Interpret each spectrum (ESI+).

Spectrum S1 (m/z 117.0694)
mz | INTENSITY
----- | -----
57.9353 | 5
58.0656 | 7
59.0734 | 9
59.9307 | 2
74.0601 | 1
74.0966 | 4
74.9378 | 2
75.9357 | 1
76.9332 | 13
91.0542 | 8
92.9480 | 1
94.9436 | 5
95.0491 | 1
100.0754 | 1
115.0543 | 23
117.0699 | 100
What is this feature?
Composition C9H9+; not identified further. A better scan would help confirm this. It comes off at 133 s.

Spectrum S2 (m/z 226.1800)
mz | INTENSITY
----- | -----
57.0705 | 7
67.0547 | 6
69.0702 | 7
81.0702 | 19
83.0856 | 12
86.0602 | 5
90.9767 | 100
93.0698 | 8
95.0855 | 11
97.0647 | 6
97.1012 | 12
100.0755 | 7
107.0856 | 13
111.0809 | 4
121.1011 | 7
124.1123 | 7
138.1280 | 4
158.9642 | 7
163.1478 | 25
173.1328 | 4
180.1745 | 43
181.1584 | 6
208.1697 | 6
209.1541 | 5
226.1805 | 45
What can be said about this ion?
Ion formula probably C13H24NO2+. It comes off at 133 s.

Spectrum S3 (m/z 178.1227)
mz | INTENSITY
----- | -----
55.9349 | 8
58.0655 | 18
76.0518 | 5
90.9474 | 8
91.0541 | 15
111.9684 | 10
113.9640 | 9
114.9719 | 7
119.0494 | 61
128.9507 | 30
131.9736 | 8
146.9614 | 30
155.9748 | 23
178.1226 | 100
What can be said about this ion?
Composition C11H16NO+; not identified further. It comes off at 137 s.

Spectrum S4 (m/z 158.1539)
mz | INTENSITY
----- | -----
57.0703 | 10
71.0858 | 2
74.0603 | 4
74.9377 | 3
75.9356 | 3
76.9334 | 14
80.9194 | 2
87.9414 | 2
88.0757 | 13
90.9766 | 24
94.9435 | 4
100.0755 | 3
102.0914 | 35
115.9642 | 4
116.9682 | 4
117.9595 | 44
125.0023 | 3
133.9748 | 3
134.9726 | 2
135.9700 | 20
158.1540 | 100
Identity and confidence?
Likely formula C9H19NO ([M+H]+, ion C9H20NO+). It comes off at 138 s.

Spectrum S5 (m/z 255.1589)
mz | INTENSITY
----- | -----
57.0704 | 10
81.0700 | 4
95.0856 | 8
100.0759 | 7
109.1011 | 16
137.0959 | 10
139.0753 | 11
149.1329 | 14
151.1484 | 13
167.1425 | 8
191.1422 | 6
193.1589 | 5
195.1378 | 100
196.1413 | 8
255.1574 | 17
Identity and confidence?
Likely formula C14H22O4 ([M+H]+, ion C14H23O4+). It comes off at 140 s.

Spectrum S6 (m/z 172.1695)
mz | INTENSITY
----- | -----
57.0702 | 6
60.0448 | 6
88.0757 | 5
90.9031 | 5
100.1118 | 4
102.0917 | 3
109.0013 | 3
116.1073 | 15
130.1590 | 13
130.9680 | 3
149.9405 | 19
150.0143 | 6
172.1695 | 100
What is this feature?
Composition C10H22NO+; not identified further. Class: Carboxylic acids and derivatives. It comes off at 141 s.

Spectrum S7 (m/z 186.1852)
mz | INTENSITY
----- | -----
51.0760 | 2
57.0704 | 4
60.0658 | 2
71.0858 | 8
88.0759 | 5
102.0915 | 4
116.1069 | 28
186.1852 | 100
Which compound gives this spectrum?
Likely formula C11H23NO ([M+H]+, ion C11H24NO+). A better scan would help confirm this. It comes off at 147 s.
Structure candidates for C11H23NO [M+H]+, most likely first: N-[(2S)-2-methylbutyl]hexanamide, CCCCCC(=O)NCC(C)CC (0.25); N-pentylhexanamide, CCCCCNC(=O)CCCCC (0.03); something else (0.72)

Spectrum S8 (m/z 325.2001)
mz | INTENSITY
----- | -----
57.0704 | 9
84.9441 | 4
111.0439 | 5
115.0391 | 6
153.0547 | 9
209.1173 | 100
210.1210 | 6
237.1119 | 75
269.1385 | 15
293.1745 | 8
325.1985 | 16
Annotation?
Likely formula C18H28O5 ([M+H]+, ion C18H29O5+). It comes off at 150 s.

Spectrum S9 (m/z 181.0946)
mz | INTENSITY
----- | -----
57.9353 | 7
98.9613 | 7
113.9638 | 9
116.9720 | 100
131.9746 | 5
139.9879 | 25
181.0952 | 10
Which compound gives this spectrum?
Ion formula probably C7H14N2NaO2+. Some main peaks are unassigned, so the spectrum may be mixed. It comes off at 151 s.

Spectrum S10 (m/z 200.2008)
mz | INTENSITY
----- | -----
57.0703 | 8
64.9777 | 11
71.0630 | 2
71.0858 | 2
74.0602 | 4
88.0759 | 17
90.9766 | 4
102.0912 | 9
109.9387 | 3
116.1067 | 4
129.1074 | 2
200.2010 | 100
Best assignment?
Tentatively Dodecanamide, CCCCCCCCCCCC(N)=O or a related isomer (C12H25NO, [M+H]+). It comes off at 152 s.
Structure candidates for C12H25NO [M+H]+, most likely first: Dodecanamide, CCCCCCCCCCCC(N)=O (0.65); something else (0.35)

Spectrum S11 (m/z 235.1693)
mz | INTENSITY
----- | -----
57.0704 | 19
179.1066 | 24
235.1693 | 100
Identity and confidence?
Tentatively 3,5-Ditert-butyl-4-hydroxybenzaldehyde, CC(C)(C)c1cc(C=O)cc(C(C)(C)C)c1O (C15H22O2, [M+H]+). It comes off at 153 s.
Structure candidates for C15H22O2 [M+H]+, most likely first: 3,5-Ditert-butyl-4-hydroxybenzaldehyde, CC(C)(C)c1cc(C=O)cc(C(C)(C)C)c1O (0.58); 3,5-Di-tert-butylsalicylaldehyde, CC(C)(C)c1cc(C=O)c(O)c(C(C)(C)C)c1 (0.06); something else (0.36)

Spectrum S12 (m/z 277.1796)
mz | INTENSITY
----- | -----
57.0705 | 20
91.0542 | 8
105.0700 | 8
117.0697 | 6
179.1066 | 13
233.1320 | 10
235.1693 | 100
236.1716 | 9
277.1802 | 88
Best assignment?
Likely formula C17H24O3 ([M+H]+, ion C17H25O3+). It comes off at 155 s.
Structure candidates for C17H24O3 [M+H]+, most likely first: (2,6-ditert-butyl-4-formylphenyl) acetate, CC(=O)Oc1c(C(C)(C)C)cc(C=O)cc1C(C)(C)C (0.30); (6-tert-butyl-2,2,4-trimethyl-3H-1-benzofuran-5-yl) acetate, CC(=O)Oc1c(C(C)(C)C)cc2c(c1C)CC(C)(C)O2 (0.04); (2,4-ditert-butyl-6-formylphenyl) acetate, CC(=O)Oc1c(C=O)cc(C(C)(C)C)cc1C(C)(C)C (0.04); CC(=O)OC=C1C=C(C(C)(C)C)C(=O)C(C(C)(C)C)=C1 (0.03); something else (0.59)

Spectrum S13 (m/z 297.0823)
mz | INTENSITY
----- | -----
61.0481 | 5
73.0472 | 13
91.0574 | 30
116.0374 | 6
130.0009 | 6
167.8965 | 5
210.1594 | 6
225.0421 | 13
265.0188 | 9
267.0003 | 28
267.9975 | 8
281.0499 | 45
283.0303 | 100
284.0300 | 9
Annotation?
Reads as iron adduct ion (FeC10H25O4S+). It comes off at 156 s.

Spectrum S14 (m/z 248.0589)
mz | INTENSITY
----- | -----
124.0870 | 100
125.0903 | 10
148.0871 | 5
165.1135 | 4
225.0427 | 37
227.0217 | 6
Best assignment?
Reads as siloxane background ion. A better scan would help confirm this. It comes off at 156 s.

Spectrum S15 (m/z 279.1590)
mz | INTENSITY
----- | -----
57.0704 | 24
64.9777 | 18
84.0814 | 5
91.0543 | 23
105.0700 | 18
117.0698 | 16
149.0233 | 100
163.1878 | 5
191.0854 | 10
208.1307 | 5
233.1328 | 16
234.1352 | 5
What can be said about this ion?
Likely formula C16H22O4 ([M+H]+, ion C16H23O4+). It comes off at 156 s.
Structure candidates for C16H22O4 [M+H]+, most likely first: Diisobutyl phthalate, CC(C)COC(=O)c1ccccc1C(=O)OCC(C)C (0.13); Dibutyl phthalate, CCCCOC(=O)c1ccccc1C(=O)OCCCC (0.07); MEHP, CCCCC(CC)COC(=O)c1ccccc1C(=O)O (0.04); something else (0.76)

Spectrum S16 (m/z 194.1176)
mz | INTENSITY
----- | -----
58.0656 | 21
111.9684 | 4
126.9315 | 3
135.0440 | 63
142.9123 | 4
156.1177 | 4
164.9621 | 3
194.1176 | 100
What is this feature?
Tentatively (4-carboxyphenyl)methyl-trimethylazanium, C[N+](C)(C)Cc1ccc(C(=O)O)cc1 or a related isomer (C11H16NO2, [M]+). It comes off at 157 s.
Structure candidates for C11H16NO2 [M]+, most likely first: (4-carboxyphenyl)methyl-trimethylazanium, C[N+](C)(C)Cc1ccc(C(=O)O)cc1 (0.34); (3-carboxyphenyl)methyl-trimethylazanium, C[N+](C)(C)Cc1cccc(C(=O)O)c1 (0.06); something else (0.60)

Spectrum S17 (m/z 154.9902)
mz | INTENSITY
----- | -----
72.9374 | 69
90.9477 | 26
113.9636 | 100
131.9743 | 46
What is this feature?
Reads as inorganic or metal-containing ion. It comes off at 158 s.

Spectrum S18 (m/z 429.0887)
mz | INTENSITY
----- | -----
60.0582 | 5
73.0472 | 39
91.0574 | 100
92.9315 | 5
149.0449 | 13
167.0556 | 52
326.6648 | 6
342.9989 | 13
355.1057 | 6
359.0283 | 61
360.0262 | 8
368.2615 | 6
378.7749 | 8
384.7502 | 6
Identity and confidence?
Reads as siloxane background ion. It comes off at 160 s.

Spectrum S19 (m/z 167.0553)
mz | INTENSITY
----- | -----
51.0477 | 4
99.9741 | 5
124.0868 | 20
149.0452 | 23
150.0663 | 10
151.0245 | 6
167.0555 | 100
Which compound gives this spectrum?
Reads as siloxane background ion. It comes off at 161 s.

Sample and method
Mass spectrometer: Q Exactive
Study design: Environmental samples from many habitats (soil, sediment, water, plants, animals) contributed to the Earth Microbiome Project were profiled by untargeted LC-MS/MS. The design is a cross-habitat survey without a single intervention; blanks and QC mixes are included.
Sample metadata: run type: blank; method: C18 reversed-phase, positive mode, Q Exactive DDA
Study: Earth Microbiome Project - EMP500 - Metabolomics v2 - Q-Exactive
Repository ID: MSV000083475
